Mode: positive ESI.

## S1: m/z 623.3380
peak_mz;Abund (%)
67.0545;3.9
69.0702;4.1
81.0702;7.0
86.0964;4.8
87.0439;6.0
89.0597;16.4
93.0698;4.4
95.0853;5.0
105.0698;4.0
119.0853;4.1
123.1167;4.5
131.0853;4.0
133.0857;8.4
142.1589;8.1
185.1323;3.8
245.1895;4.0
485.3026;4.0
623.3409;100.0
Low-mass fragments fit 142.1589 C9H20N+, 95.0853 C7H11+, 89.0597 C4H9O2+, 87.0439 C4H7O2+, 81.0702 C6H9+. Often a marker: 89.0597 (polyethylene glycol unit); isomers are possible. Candidate ion formulas, none certain: C28H51N2O13+ 0.39. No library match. Elutes at 314 s.

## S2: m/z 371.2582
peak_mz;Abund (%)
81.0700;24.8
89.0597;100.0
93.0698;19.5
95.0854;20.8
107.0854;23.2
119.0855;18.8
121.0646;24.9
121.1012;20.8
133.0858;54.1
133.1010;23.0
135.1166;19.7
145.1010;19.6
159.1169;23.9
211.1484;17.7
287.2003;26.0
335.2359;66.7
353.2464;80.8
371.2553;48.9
Ion C24H35O3+, likely [M+H-2H2O]+ of C24H38O5; structure open. Likely class: Steroids and steroid derivatives. Estimated probability 0.81. Elutes at 331 s.

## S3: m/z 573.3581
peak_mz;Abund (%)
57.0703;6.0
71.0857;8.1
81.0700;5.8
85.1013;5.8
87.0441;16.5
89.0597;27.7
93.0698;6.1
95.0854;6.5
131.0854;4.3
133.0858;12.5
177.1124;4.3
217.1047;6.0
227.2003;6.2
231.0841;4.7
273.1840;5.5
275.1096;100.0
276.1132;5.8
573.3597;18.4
Low-mass fragments fit 95.0854 C7H11+, 93.0698 C7H9+, 89.0597 C4H9O2+, 87.0441 C4H7O2+, 71.0857 C5H11+. Often a marker: 89.0597 (polyethylene glycol unit); isomers are possible. No confident formula. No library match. Elutes at 349 s.

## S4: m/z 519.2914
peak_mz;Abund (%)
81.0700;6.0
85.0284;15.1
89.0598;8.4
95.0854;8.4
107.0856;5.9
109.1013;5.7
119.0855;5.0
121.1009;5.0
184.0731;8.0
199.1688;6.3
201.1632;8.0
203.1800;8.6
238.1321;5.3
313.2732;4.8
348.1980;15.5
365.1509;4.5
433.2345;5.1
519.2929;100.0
Low-mass fragments fit 107.0856 C8H11+, 95.0854 C7H11+, 89.0598 C4H9O2+, 85.0284 C4H5O2+, 81.0700 C6H9+. Often a marker: 89.0598 (polyethylene glycol unit); isomers are possible. No confident formula. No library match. Elutes at 354 s.

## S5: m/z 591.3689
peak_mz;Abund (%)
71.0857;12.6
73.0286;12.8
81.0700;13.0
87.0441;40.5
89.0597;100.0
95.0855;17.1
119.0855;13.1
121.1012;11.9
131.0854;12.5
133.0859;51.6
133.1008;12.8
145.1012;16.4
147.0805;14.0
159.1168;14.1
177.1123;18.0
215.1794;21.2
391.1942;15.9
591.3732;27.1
Best ion formula, uncertain: C28H56NaO11+. Another ion of the same compound would help confirm this. Estimated probability 0.51. Elutes at 373 s.

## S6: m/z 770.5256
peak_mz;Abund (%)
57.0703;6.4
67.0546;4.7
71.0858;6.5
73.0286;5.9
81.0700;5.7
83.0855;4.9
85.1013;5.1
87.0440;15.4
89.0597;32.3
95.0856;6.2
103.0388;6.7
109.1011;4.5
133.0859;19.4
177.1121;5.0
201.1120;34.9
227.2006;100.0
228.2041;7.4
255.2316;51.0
Best ion formula, uncertain: C38H76NO14+. Another ion of the same compound would help confirm this. Estimated probability 0.77. Elutes at 431 s.

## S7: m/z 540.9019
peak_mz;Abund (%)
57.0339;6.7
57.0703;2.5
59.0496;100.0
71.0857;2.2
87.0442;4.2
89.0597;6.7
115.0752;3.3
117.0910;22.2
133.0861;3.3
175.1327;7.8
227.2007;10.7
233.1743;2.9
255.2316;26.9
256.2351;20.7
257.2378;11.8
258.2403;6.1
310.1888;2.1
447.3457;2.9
Low-mass fragments fit 117.0910 C6H13O2+, 89.0597 C4H9O2+, 59.0496 C3H7O+, 57.0339 C3H5O+. No confident formula. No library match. Elutes at 437 s.

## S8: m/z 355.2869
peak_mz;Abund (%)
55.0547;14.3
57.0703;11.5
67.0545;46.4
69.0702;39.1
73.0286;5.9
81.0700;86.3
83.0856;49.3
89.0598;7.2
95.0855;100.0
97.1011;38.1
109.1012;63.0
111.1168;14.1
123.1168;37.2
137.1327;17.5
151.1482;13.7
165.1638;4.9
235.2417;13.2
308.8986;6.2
Low-mass fragments fit 109.1012 C8H13+, 95.0855 C7H11+, 83.0856 C6H11+, 81.0700 C6H9+, 67.0545 C5H7+. No confident formula. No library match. Elutes at 470 s.

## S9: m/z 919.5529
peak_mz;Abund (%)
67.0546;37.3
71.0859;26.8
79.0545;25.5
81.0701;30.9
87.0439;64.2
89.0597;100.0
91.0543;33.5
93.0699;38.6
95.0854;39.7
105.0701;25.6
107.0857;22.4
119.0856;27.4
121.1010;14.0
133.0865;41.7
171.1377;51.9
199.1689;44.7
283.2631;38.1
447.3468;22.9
Low-mass fragments fit 171.1377 C10H19O2+, 95.0854 C7H11+, 93.0699 C7H9+, 89.0597 C4H9O2+, 87.0439 C4H7O2+. Often a marker: 89.0597 (polyethylene glycol unit); isomers are possible. No confident formula. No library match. Elutes at 470 s.

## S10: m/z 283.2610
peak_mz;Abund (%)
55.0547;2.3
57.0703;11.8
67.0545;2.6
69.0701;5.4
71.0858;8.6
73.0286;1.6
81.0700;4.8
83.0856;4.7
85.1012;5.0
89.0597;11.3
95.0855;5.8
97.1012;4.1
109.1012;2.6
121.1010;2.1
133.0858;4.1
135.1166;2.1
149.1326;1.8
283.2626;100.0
Low-mass fragments fit 83.0856 C6H11+, 81.0700 C6H9+, 71.0858 C5H11+, 69.0701 C5H9+, 57.0703 C4H9+. No confident formula. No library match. Elutes at 475 s.

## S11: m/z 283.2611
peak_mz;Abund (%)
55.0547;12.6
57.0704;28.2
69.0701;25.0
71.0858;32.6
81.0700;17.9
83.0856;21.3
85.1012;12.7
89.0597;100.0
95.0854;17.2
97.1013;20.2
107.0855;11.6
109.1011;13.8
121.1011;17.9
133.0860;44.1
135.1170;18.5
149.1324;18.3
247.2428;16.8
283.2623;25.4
Low-mass fragments fit 83.0856 C6H11+, 81.0700 C6H9+, 71.0858 C5H11+, 69.0701 C5H9+, 57.0704 C4H9+. No confident formula. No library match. Elutes at 511 s.

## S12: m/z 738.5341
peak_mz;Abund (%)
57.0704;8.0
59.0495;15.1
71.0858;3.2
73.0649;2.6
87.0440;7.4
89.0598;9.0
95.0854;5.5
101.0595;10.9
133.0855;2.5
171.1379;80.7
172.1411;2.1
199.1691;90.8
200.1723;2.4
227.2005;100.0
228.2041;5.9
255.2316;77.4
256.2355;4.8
Best ion formula, uncertain: C38H76NO12+. Estimated probability 0.51. Elutes at 535 s.

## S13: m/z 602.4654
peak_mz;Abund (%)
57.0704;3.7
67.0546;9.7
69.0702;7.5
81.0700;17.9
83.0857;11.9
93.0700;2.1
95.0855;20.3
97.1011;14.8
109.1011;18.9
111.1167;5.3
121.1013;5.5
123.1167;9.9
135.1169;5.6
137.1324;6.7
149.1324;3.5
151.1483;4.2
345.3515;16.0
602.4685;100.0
Low-mass fragments fit 109.1011 C8H13+, 97.1011 C7H13+, 95.0855 C7H11+, 83.0857 C6H11+, 81.0700 C6H9+. No confident formula. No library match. Elutes at 535 s.

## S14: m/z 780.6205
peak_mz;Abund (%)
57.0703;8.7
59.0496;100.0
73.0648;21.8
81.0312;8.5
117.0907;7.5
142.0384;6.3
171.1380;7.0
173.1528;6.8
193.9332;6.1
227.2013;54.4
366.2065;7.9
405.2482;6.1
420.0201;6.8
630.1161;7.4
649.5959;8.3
Low-mass fragments fit 171.1380 C10H19O2+, 117.0907 C6H13O2+, 73.0648 C4H9O+, 59.0496 C3H7O+, 57.0703 C4H9+. No confident formula. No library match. Elutes at 561 s.

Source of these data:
Organism: Homo sapiens
Acquired on: Q Exactive
Study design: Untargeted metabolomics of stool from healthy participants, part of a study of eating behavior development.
Material: stool
Clinical group: healthy
Method: C18 RP-UHPLC, Q Exactive, positive mode
Extract: ethanol-water (9:1)
Project: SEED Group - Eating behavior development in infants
